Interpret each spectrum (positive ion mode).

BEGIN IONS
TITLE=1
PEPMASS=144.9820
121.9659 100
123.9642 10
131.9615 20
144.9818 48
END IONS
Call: Reads as inorganic or metal-containing ion. (p = 0.80). Retention 422 s.

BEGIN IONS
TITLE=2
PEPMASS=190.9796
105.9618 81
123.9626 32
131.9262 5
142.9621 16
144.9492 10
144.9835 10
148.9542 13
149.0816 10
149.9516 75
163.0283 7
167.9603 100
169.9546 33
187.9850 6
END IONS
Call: Reads as inorganic or metal-containing ion. (p = 0.80). Retention 422 s.

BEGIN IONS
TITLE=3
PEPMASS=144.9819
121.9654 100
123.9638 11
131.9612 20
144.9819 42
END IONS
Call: Reads as inorganic or metal-containing ion. (p = 0.80). Retention 423 s.

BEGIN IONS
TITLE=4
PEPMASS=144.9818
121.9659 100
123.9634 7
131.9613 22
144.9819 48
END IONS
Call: Reads as inorganic or metal-containing ion. (p = 0.80). Retention 424 s.

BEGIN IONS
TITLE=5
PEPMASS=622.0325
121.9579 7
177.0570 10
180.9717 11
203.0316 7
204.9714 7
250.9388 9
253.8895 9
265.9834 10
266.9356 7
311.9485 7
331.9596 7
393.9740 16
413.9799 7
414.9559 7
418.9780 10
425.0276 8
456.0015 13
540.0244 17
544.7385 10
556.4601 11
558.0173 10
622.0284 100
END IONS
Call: Neutral losses: CH2O2 + H2O to 558.0173. No confident formula. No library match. Retention 424 s.

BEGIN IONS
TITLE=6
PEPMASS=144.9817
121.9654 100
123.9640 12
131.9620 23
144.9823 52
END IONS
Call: Reads as inorganic or metal-containing ion. (p = 0.80). Retention 425 s.

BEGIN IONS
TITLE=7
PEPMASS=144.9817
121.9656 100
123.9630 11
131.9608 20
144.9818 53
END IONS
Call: Reads as inorganic or metal-containing ion. (p = 0.80). Retention 426 s.

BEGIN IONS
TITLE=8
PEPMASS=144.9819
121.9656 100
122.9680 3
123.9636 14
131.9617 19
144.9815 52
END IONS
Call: Reads as inorganic or metal-containing ion. (p = 0.80). Retention 427 s.

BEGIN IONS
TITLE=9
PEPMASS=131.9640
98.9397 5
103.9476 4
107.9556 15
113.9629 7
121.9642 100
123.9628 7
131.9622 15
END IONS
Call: Reads as inorganic or metal-containing ion. (p = 0.80). Retention 428 s.

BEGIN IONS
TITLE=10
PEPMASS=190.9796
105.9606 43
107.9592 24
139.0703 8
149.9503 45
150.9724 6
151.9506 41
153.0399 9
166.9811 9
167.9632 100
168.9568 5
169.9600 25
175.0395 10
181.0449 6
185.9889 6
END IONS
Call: Reads as inorganic or metal-containing ion. (p = 0.80). Retention 428 s.

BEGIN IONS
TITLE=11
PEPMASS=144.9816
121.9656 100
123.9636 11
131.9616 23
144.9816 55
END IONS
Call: Reads as inorganic or metal-containing ion. (p = 0.80). Retention 429 s.

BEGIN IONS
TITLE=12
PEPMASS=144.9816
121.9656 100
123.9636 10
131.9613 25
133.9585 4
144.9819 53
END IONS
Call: Reads as inorganic or metal-containing ion. (p = 0.80). Retention 431 s.

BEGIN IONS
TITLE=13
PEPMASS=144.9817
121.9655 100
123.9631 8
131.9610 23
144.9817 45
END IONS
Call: Reads as inorganic or metal-containing ion. (p = 0.80). Retention 432 s.

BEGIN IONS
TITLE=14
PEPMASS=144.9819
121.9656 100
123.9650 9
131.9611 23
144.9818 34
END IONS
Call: Reads as inorganic or metal-containing ion. (p = 0.80). Retention 433 s.

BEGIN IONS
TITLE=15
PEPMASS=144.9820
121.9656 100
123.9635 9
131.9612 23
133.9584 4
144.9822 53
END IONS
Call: Reads as inorganic or metal-containing ion. (p = 0.80). Retention 433 s.

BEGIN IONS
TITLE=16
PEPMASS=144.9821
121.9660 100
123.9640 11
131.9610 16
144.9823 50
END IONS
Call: Reads as inorganic or metal-containing ion. (p = 0.80). Retention 434 s.

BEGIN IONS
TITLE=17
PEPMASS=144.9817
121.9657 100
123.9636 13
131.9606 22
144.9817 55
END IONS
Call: Reads as inorganic or metal-containing ion. (p = 0.80). Retention 436 s.

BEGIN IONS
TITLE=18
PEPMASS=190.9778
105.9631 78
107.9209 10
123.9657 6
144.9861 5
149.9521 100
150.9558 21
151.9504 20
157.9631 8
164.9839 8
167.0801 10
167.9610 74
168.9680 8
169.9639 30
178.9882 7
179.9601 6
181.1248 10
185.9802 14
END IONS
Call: Reads as inorganic or metal-containing ion. (p = 0.80). Retention 436 s.

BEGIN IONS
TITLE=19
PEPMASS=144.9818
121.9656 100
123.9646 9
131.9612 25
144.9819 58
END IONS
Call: Reads as inorganic or metal-containing ion. (p = 0.80). Retention 437 s.

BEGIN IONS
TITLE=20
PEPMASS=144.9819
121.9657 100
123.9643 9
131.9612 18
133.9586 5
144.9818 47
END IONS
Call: Reads as inorganic or metal-containing ion. (p = 0.80). Retention 438 s.

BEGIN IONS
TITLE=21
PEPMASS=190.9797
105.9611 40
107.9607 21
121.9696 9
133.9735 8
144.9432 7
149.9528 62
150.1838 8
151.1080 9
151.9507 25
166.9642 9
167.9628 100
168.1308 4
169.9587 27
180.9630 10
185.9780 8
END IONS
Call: Reads as inorganic or metal-containing ion. (p = 0.80). Retention 438 s.

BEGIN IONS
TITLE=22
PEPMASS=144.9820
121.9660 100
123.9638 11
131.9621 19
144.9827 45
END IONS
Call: Reads as inorganic or metal-containing ion. (p = 0.80). Retention 439 s.

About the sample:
Organism or sample type: Citrus sinensis
Acquired on: maXis 4G
Study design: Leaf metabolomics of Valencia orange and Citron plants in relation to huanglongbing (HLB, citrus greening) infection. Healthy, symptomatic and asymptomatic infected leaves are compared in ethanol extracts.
Material: leaf
Extract: ethanol
Strain: Valencia orange
Dataset: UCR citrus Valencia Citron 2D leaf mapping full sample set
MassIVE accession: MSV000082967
